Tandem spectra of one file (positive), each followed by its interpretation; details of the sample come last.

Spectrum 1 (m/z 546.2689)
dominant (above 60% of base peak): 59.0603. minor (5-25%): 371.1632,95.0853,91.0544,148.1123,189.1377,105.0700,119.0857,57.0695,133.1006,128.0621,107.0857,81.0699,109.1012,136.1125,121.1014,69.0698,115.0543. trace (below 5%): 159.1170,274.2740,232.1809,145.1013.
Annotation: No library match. Formula: undetermined. By mass alone: 148.1123 C10H14N+, 136.1125 C9H14N+, 121.1014 C9H13+, 119.0857 C9H11+, 115.0543 C9H7+, 109.1012 C8H13+, 107.0857 C8H11+, 105.0700 C8H9+, 95.0853 C7H11+, 91.0544 C7H7+, 81.0699 C6H9+, 69.0698 C5H9+, 59.0603 C2H7N2+, 57.0695 C4H9+. It comes off at 706 s.

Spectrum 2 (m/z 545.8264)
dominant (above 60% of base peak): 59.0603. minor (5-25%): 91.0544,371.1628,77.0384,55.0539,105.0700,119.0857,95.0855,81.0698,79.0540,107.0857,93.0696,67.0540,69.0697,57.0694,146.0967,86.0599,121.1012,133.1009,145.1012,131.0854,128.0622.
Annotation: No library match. Formula: undetermined. By mass alone: 146.0967 C10H12N+, 145.1012 C11H13+, 133.1009 C10H13+, 131.0854 C10H11+, 121.1012 C9H13+, 119.0857 C9H11+, 107.0857 C8H11+, 105.0700 C8H9+, 95.0855 C7H11+, 93.0696 C7H9+, 91.0544 C7H7+, 86.0599 C4H8NO+, 81.0698 C6H9+, 79.0540 C6H7+, 77.0384 C6H5+, 69.0697 C5H9+, 67.0540 C5H7+, 59.0603 C2H7N2+, 55.0539 C4H7+. It comes off at 706 s.

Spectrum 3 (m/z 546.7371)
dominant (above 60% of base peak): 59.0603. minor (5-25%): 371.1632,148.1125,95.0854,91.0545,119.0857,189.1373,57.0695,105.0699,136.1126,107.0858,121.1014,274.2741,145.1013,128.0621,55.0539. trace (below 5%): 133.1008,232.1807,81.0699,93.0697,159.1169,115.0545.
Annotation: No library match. Formula: undetermined. By mass alone: 148.1125 C10H14N+, 145.1013 C11H13+, 136.1126 C9H14N+, 121.1014 C9H13+, 119.0857 C9H11+, 107.0858 C8H11+, 105.0699 C8H9+, 95.0854 C7H11+, 91.0545 C7H7+, 59.0603 C2H7N2+, 57.0695 C4H9+, 55.0539 C4H7+. It comes off at 705 s.

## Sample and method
Species named by the depositors: Water
Preparation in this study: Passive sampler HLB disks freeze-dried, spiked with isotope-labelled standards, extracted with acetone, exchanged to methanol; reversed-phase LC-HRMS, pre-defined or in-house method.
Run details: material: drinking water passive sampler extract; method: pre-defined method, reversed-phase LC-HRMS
Keywords: Network
Repository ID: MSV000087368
